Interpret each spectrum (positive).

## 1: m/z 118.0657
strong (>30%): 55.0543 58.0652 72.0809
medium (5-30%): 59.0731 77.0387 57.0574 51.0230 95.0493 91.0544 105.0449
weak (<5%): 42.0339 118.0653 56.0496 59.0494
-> Ion formula C8H8N+; adduct and structure open. CE 110.

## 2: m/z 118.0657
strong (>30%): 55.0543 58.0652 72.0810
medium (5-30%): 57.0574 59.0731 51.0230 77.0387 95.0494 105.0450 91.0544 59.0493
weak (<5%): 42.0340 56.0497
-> Ion formula C8H8N+; adduct and structure open. CE 110.

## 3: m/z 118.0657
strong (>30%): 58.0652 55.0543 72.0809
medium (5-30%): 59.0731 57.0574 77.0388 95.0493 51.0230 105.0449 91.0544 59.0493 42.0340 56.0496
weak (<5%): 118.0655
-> Ion formula C8H8N+; adduct and structure open. CE 110.

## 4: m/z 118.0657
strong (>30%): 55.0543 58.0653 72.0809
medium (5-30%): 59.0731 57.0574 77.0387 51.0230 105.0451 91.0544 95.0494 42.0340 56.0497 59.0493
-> Ion formula C8H8N+; adduct and structure open. CE 110.

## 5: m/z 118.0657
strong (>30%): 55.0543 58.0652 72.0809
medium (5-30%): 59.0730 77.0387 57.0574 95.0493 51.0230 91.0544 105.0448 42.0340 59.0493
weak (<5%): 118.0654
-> Ion formula C8H8N+; adduct and structure open. CE 110.

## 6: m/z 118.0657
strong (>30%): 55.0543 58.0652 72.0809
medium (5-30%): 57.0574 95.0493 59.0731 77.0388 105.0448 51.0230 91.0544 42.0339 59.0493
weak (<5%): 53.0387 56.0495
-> Ion formula C8H8N+; adduct and structure open. CE 110.

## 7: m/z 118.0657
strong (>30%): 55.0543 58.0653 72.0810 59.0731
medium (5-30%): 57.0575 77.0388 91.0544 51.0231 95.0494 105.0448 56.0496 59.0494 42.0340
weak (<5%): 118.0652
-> Ion formula C8H8N+; adduct and structure open. CE 110.

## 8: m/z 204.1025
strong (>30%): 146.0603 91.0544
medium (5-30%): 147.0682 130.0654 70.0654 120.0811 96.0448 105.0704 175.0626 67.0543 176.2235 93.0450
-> Best ion formula, uncertain: C12H14NO2+. A better scan would help confirm this. Estimated probability 0.88. CE 80.
Peak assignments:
m/z 175.0626 C10H9NO2+•
m/z 147.0682 C9H9NO+•
m/z 146.0603 C9H8NO+ (C3H6O lost)
m/z 130.0654 C9H8N+ (C3H6O2 lost)
m/z 120.0811 C8H10N+ (C4H4O2 lost)
m/z 105.0704 C8H9+ (C4H5NO2 lost)
m/z 96.0448 C5H6NO+
m/z 91.0544 C7H7+
m/z 70.0654 C4H8N+
m/z 67.0543 C5H7+

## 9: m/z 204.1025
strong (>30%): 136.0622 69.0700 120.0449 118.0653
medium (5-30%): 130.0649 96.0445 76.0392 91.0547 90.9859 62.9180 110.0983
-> Best ion formula, uncertain: C12H14NO2+. A better scan would help confirm this. Estimated probability 0.88. CE 80.
Peak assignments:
m/z 130.0649 C9H8N+ (C3H6O2 lost)
m/z 120.0449 C7H6NO+ (C5H8O lost)
m/z 118.0653 C8H8N+ (C4H6O2 lost)
m/z 96.0445 C5H6NO+
m/z 91.0547 C7H7+
m/z 76.0392 C2H6NO2+
m/z 69.0700 C5H9+

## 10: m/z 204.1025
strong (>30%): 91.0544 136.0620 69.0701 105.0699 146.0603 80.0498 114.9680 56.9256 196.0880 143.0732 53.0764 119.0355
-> Best ion formula, uncertain: C12H14NO2+. A better scan would help confirm this. Estimated probability 0.88. CE 80.
Peak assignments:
m/z 146.0603 C9H8NO+ (C3H6O lost)
m/z 143.0732 C10H9N+•
m/z 105.0699 C8H9+ (C4H5NO2 lost)
m/z 91.0544 C7H7+
m/z 80.0498 C5H6N+
m/z 69.0701 C5H9+

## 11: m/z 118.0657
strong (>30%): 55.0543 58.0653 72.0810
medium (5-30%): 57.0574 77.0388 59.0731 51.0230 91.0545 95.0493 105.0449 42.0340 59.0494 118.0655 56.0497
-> Ion formula C8H8N+; adduct and structure open. CE 110.

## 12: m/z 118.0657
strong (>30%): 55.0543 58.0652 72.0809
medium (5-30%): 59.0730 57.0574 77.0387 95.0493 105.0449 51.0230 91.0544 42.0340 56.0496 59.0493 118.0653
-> Ion formula C8H8N+; adduct and structure open. CE 110.

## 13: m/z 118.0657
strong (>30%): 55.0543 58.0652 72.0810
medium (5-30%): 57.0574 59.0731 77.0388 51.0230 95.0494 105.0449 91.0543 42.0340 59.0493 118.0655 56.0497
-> Ion formula C8H8N+; adduct and structure open. CE 110.

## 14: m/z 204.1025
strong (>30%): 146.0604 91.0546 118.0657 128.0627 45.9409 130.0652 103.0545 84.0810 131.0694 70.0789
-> Best ion formula, uncertain: C12H14NO2+. A better scan would help confirm this. Estimated probability 0.88. CE 80.
Peak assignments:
m/z 146.0604 C9H8NO+ (C3H6O lost)
m/z 130.0652 C9H8N+ (C3H6O2 lost)
m/z 128.0627 C10H8+•
m/z 118.0657 C8H8N+ (C4H6O2 lost)
m/z 103.0545 C8H7+
m/z 91.0546 C7H7+
m/z 84.0810 C5H10N+

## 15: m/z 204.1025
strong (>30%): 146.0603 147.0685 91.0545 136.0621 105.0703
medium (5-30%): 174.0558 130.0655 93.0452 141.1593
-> Best ion formula, uncertain: C12H14NO2+. A better scan would help confirm this. Estimated probability 0.88. CE 80.
Peak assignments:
m/z 174.0558 C10H8NO2+ (C2H6 lost)
m/z 147.0685 C9H9NO+•
m/z 146.0603 C9H8NO+ (C3H6O lost)
m/z 130.0655 C9H8N+ (C3H6O2 lost)
m/z 105.0703 C8H9+ (C4H5NO2 lost)
m/z 91.0545 C7H7+

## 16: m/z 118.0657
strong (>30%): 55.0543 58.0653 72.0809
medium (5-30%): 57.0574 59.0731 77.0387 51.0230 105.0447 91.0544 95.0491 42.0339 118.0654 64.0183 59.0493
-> Ion formula C8H8N+; adduct and structure open. CE 110.

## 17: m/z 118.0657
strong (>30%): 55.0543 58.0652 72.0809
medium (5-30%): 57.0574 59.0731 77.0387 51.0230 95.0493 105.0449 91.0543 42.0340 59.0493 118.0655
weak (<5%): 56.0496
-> Ion formula C8H8N+; adduct and structure open. CE 110.

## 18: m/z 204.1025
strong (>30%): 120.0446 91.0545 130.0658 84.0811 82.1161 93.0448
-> Ion C12H14NO2+, likely [M+H]+ of C12H13NO2; structure open. A better scan would help confirm this. Estimated probability 0.81. CE 80.
Peak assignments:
m/z 130.0658 C9H8N+ (C3H6O2 lost)
m/z 120.0446 C7H6NO+ (C5H8O lost)
m/z 91.0545 C7H7+
m/z 84.0811 C5H10N+

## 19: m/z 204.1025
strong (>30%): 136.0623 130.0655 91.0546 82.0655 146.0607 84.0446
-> Best ion formula, uncertain: C12H14NO2+. A better scan would help confirm this. Estimated probability 0.88. CE 80.
Peak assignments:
m/z 146.0607 C9H8NO+ (C3H6O lost)
m/z 130.0655 C9H8N+ (C3H6O2 lost)
m/z 91.0546 C7H7+
m/z 84.0446 C4H6NO+
m/z 82.0655 C5H8N+

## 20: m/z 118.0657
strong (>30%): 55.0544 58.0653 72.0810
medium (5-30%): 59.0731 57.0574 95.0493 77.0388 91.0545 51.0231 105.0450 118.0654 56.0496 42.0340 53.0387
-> Ion formula C8H8N+; adduct and structure open. CE 110.

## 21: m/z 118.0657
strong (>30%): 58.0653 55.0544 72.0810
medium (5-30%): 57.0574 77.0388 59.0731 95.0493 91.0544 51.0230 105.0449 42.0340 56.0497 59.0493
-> Ion formula C8H8N+; adduct and structure open. CE 110.

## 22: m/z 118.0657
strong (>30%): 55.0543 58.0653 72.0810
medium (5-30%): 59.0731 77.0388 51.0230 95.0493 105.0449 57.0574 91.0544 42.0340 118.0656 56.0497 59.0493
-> Ion formula C8H8N+; adduct and structure open. CE 110.

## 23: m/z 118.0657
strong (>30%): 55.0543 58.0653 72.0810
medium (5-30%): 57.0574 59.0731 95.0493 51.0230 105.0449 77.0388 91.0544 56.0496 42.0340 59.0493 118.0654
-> Ion formula C8H8N+; adduct and structure open. CE 110.

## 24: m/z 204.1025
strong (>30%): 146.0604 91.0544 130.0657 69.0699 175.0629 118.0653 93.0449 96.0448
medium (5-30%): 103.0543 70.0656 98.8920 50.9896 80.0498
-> Best ion formula, uncertain: C12H14NO2+. A better scan would help confirm this. Estimated probability 0.88. CE 80.
Peak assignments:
m/z 175.0629 C10H9NO2+•
m/z 146.0604 C9H8NO+ (C3H6O lost)
m/z 130.0657 C9H8N+ (C3H6O2 lost)
m/z 118.0653 C8H8N+ (C4H6O2 lost)
m/z 103.0543 C8H7+
m/z 96.0448 C5H6NO+
m/z 91.0544 C7H7+
m/z 80.0498 C5H6N+
m/z 70.0656 C4H8N+
m/z 69.0699 C5H9+

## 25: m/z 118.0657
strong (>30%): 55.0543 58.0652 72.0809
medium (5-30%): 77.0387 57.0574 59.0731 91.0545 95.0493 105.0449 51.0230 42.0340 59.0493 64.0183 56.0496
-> Ion formula C8H8N+; adduct and structure open. CE 110.

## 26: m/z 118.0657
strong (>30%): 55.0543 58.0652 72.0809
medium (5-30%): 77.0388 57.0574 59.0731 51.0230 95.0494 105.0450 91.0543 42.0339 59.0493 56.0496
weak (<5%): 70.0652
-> Ion formula C8H8N+; adduct and structure open. CE 110.

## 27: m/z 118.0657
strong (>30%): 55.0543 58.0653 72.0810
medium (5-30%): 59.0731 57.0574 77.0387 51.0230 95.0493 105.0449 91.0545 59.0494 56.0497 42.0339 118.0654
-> Ion formula C8H8N+; adduct and structure open. CE 110.

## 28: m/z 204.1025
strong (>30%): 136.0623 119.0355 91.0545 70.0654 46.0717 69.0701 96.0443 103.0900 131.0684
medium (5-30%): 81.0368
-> Best ion formula, uncertain: C12H14NO2+. A better scan would help confirm this. Much of the strong signal is not assigned to this ion. CE 80.

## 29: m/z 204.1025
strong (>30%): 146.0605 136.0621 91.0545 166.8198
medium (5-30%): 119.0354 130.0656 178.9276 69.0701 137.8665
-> Best ion formula, uncertain: C12H14NO2+. A better scan would help confirm this. CE 80.

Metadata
Organism or sample type: Bacteroides uniformis
Mass spectrometer: Thermo Orbitrap Exploris 480
Material: culture supernatant
Strain: strain H2
Medium: tryptic soy broth
This injection: chromatography: Reversed phase; CORTECS UPLC T3 (50 x 2.1mm, 1.6um); condition: MECFS; sample source: Human gut bacteria
Dataset: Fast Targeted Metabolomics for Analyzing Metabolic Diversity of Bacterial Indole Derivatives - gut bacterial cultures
